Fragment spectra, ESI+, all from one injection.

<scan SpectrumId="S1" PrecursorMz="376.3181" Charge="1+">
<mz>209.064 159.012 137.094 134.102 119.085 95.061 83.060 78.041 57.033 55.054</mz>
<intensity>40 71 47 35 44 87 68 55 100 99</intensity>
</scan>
By mass alone: 119.085 C9H11+, 95.061 C5H7N2+, 83.060 C4H7N2+, 57.033 C3H5O+, 55.054 C4H7+. Formula: undetermined. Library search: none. Observed at 313 s.

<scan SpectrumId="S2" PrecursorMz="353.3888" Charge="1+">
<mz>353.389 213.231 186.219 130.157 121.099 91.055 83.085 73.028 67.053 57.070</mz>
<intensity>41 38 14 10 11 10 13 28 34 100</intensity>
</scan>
Ion formula probably C23H49N2+. Confidence 0.54. Observed at 314 s.
Assigned peaks: 57.070: C4H9+; 67.053: C5H7+; 83.085: C6H11+; 213.231: C13H29N2+; 353.389: precursor
Structure candidates for C23H48N2 [M+H]+, most likely first: 3,3-didecyl-1,2-dimethyldiaziridine, CCCCCCCCCCC1(CCCCCCCCCC)N(C)N1C: 0.10; something else: 0.90

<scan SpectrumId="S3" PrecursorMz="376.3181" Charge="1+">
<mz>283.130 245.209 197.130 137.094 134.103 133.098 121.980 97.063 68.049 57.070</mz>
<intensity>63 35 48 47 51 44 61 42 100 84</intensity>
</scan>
By mass alone: 68.049 C4H6N+, 57.070 C4H9+. Formula: undetermined. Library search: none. Observed at 315 s.

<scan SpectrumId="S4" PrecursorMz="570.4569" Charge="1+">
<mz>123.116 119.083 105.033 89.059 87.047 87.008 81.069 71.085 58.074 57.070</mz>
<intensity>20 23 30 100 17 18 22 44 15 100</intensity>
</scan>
Ion formula probably C29H64NO9+. This scan alone may not settle the call. Confidence 0.69. Observed at 315 s.
Assigned peaks: 57.070: C4H9+; 71.085: C5H11+; 81.069: C6H9+; 87.008: C3H3O3+; 89.059: C4H9O2+; 105.033: C7H5O+; 123.116: C9H15+

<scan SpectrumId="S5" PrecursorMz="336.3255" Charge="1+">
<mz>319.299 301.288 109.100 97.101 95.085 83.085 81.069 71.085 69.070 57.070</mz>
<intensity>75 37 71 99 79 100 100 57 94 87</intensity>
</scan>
A weak lead: FA 22:2 amide, C22H41NO, [M+H]+. Confidence 0.89. Observed at 316 s.
Assigned peaks: 57.070: C4H9+; 69.070: C5H9+; 71.085: C5H11+; 81.069: C6H9+; 83.085: C6H11+; 95.085: C7H11+; 97.101: C7H13+; 109.100: C8H13+; 301.288: C22H37+ loss of H2O + NH3; 319.299: C22H39O+ loss of NH3

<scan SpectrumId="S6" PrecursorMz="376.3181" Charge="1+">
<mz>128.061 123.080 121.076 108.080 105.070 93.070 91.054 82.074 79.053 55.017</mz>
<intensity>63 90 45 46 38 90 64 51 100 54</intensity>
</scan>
By mass alone: 108.080 C7H10N+, 105.070 C8H9+, 93.070 C7H9+, 91.054 C7H7+, 79.053 C6H7+, 55.017 C3H3O+. Formula: undetermined. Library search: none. Observed at 317 s.

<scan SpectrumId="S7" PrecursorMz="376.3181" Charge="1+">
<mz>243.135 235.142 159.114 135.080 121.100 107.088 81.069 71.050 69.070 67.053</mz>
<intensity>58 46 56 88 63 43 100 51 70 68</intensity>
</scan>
By mass alone: 135.080 C9H11O+, 121.100 C9H13+, 81.069 C6H9+, 71.050 C4H7O+, 69.070 C5H9+. Formula: undetermined. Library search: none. Observed at 318 s.

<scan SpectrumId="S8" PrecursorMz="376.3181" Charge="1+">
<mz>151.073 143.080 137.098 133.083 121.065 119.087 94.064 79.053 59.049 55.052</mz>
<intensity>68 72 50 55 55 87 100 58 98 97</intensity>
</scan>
By mass alone: 143.080 C6H11N2O2+, 121.065 C8H9O+, 59.049 C3H7O+. Formula: undetermined. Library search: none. Observed at 319 s.

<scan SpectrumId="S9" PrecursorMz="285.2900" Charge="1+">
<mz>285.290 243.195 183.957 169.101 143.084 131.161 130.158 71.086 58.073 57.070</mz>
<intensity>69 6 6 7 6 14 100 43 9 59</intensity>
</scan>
Ion C17H37N2O+, likely [M+H]+ of C17H36N2O; structure open. This scan alone may not settle the call. Confidence 0.78. Observed at 319 s.
Assigned peaks: 57.070: C4H9+; 71.086: C5H11+; 130.158: C8H20N+; 285.290: precursor
Structure candidates for C17H36N2O [M+H]+, most likely first: 1,3-dioctylurea, CCCCCCCCNC(=O)NCCCCCCCC: 0.05; 1-(2-ethylhexyl)-3-octylurea, CCCCCCCCNC(=O)NCC(CC)CCCC: 0.03; 1,3-bis(2-ethylhexyl)urea, CCCCC(CC)CNC(=O)NCC(CC)CCCC: 0.03; something else: 0.89

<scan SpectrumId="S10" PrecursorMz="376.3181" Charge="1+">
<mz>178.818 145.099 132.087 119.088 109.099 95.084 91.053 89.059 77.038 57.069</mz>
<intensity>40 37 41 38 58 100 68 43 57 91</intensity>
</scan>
By mass alone: 95.084 C7H11+, 91.053 C7H7+, 89.059 C4H9O2+, 77.038 C6H5+. Formula: undetermined. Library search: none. Observed at 320 s.

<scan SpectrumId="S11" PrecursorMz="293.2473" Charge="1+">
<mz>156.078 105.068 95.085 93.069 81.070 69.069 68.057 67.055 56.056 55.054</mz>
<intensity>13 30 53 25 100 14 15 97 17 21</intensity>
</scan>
A weak lead: FA 18:3 methyl ester, C19H32O2, [M+H]+. Confidence 0.50. Observed at 321 s.
Assigned peaks: 55.054: C4H7+; 67.055: C5H7+; 69.069: C5H9+; 81.070: C6H9+; 93.069: C7H9+; 95.085: C7H11+

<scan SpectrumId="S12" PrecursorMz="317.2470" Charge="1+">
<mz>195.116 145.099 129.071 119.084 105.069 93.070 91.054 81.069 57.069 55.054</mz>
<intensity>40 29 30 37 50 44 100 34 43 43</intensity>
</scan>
The ion is C21H33O2+. Observed at 321 s.

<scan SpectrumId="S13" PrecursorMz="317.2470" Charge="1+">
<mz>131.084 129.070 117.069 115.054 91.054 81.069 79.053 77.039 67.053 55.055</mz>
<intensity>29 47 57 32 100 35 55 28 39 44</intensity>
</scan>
Ion C21H33O2+, likely [M+H]+ of C21H32O2; structure open. Confidence 0.75. Observed at 321 s.
Assigned peaks: 67.053: C5H7+; 77.039: C6H5+; 79.053: C6H7+; 91.054: C7H7+; 115.054: C9H7+; 117.069: C9H9+; 129.070: C10H9+; 131.084: C10H11+
Structure candidates for C21H32O2 [M+H]+, most likely first: Calusterone, CC1CC2=CC(=O)CCC2(C)C2CCC3(C)C(CCC3(C)O)C12: 0.19; something else: 0.81

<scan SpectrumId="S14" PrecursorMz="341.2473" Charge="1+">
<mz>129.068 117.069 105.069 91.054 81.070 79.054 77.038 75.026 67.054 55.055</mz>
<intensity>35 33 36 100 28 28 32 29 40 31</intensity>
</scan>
Ion C23H33O2+, likely [M+H]+ of C23H32O2; structure open. Confidence 0.84. Observed at 321 s.
Assigned peaks: 55.055: C4H7+; 67.054: C5H7+; 77.038: C6H5+; 79.054: C6H7+; 81.070: C6H9+; 91.054: C7H7+; 105.069: C8H9+; 117.069: C9H9+

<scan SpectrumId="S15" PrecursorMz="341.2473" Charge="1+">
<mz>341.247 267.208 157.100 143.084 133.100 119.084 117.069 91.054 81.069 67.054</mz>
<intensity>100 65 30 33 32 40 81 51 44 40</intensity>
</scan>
The ion is C23H33O2+. Observed at 322 s.

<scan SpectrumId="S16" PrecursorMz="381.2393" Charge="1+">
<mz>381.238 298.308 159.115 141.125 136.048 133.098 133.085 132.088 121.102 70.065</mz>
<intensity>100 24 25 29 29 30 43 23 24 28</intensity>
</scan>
By mass alone: 70.065 C4H8N+. Formula: undetermined. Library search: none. Observed at 322 s.

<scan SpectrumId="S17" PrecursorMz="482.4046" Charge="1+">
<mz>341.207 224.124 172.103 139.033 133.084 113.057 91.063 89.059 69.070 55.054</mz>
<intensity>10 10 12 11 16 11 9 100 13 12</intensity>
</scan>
Ion C25H56NO7+, likely [M+NH4]+ of C25H52O7; structure open. This scan alone may not settle the call. Confidence 0.89. Observed at 322 s.
Assigned peaks: 55.054: C4H7+; 69.070: C5H9+
Structure candidates for C25H52O7 [M+NH4]+, most likely first: CCCCCCCCCCCCCOCCOCCOCCOCCOCCOCCO: 0.34; something else: 0.66

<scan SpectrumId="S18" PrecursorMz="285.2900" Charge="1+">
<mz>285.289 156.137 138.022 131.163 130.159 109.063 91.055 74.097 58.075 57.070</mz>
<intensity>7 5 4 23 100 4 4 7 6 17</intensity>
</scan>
Ion C17H37N2O+, likely [M+H]+ of C17H36N2O; structure open. This scan alone may not settle the call. Confidence 0.74. Observed at 323 s.
Assigned peaks: 57.070: C4H9+; 74.097: C4H12N+; 109.063: C7H9O+; 130.159: C8H20N+; 156.137: C9H18NO+; 285.289: precursor

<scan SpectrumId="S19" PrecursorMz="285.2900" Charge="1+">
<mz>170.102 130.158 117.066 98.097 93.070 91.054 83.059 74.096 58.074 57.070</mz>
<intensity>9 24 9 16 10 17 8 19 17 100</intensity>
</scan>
Ion formula probably C17H37N2O+. Confidence 0.72. Observed at 323 s.
Assigned peaks: 57.070: C4H9+; 74.096: C4H12N+; 83.059: C4H7N2+; 91.054: C7H7+; 93.070: C7H9+; 98.097: C6H12N+; 130.158: C8H20N+

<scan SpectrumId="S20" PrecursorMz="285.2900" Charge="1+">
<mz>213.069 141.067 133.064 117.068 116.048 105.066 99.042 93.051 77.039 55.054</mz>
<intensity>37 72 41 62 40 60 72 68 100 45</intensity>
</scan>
Ion formula probably C17H37N2O+. This scan alone may not settle the call. Some main peaks are unassigned, so the spectrum may be mixed. Observed at 323 s.

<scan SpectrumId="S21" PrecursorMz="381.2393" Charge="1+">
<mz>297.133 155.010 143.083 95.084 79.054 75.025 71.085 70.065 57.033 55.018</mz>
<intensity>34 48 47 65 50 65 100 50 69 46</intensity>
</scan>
By mass alone: 95.084 C7H11+, 79.054 C6H7+, 71.085 C5H11+, 70.065 C4H8N+, 57.033 C3H5O+, 55.018 C3H3O+. Formula: undetermined. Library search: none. Observed at 323 s.

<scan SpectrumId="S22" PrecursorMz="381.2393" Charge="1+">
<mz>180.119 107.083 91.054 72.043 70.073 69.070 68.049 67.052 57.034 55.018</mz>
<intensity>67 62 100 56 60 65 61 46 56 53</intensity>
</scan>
By mass alone: 91.054 C7H7+, 69.070 C5H9+, 68.049 C4H6N+, 57.034 C3H5O+, 55.018 C3H3O+. Formula: undetermined. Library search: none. Observed at 324 s.

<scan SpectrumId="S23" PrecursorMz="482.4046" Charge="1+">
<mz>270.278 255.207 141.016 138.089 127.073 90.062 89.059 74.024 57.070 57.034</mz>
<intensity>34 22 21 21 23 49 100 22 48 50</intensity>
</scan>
The ion is C25H56NO7+. This scan alone may not settle the call. Observed at 324 s.

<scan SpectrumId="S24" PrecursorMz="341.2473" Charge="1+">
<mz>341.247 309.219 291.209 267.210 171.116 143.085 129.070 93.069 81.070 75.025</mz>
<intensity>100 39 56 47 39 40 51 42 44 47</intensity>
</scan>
Ion formula probably C23H33O2+. Confidence 0.87. Observed at 324 s.
Assigned peaks: 81.070: C6H9+; 93.069: C7H9+; 129.070: C10H9+; 143.085: C11H11+; 171.116: C13H15+; 267.210: C20H27+ loss of C3H6O2; 291.209: C22H27+ loss of CH6O2; 309.219: C22H29O+ loss of CH4O; 341.247: precursor

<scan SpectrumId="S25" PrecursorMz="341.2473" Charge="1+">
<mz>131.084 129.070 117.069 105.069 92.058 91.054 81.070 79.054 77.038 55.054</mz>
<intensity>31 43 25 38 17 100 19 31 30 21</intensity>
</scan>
Ion C23H33O2+, likely [M+H]+ of C23H32O2; structure open. Confidence 0.83. Observed at 325 s.
Assigned peaks: 55.054: C4H7+; 77.038: C6H5+; 79.054: C6H7+; 81.070: C6H9+; 91.054: C7H7+; 105.069: C8H9+; 117.069: C9H9+; 129.070: C10H9+

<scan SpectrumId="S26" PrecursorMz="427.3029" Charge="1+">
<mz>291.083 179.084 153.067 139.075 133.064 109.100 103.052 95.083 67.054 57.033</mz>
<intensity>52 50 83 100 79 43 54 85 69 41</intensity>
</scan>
Ion formula probably C22H44NaO6+. This scan alone may not settle the call. Confidence 0.72. Observed at 325 s.
Assigned peaks: 57.033: C3H5O+; 67.054: C5H7+; 133.064: C9H9O+; 139.075: C8H11O2+
Structure candidates for C22H44O6 [M+Na]+, most likely first: 2-hexadecoxy-6-(hydroxymethyl)oxane-3,4,5-triol, CCCCCCCCCCCCCCCCOC1OC(CO)C(O)C(O)C1O: 0.29; something else: 0.71

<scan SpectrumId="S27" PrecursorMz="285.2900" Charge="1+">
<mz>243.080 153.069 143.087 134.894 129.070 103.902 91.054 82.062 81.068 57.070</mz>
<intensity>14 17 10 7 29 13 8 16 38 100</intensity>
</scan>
The ion is C17H37N2O+. This scan alone may not settle the call. Observed at 325 s.

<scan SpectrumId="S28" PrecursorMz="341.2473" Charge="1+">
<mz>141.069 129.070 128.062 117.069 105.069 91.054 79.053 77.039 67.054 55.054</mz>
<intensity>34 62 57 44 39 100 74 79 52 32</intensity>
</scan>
Ion C23H33O2+, likely [M+H]+ of C23H32O2; structure open. Confidence 0.84. Observed at 326 s.
Assigned peaks: 55.054: C4H7+; 67.054: C5H7+; 77.039: C6H5+; 79.053: C6H7+; 91.054: C7H7+; 105.069: C8H9+; 117.069: C9H9+; 128.062: C10H8+•; 129.070: C10H9+; 141.069: C11H9+

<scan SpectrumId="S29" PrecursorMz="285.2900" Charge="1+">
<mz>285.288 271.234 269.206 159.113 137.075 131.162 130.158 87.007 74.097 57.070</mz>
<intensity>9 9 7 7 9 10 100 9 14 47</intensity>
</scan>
Ion C17H37N2O+, likely [M+H]+ of C17H36N2O; structure open. This scan alone may not settle the call. Confidence 0.74. Observed at 326 s.
Assigned peaks: 57.070: C4H9+; 74.097: C4H12N+; 130.158: C8H20N+; 285.288: precursor

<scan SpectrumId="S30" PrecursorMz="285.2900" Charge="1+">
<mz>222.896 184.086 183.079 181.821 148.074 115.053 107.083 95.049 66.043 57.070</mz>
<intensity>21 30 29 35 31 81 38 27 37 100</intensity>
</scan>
Ion formula probably C17H37N2O+. This scan alone may not settle the call. Some main peaks are unassigned, so the spectrum may be mixed. Observed at 326 s.

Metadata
Source: Tunicata
Mass spectrometer: 6545 Q-TOF LC/MS
Preparation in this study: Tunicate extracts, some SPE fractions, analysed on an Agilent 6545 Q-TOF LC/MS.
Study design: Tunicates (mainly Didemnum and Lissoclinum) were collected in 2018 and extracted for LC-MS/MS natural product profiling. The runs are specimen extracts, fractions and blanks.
Material: tunicate
Method: Agilent 6545 Q-TOF LC/MS
Study: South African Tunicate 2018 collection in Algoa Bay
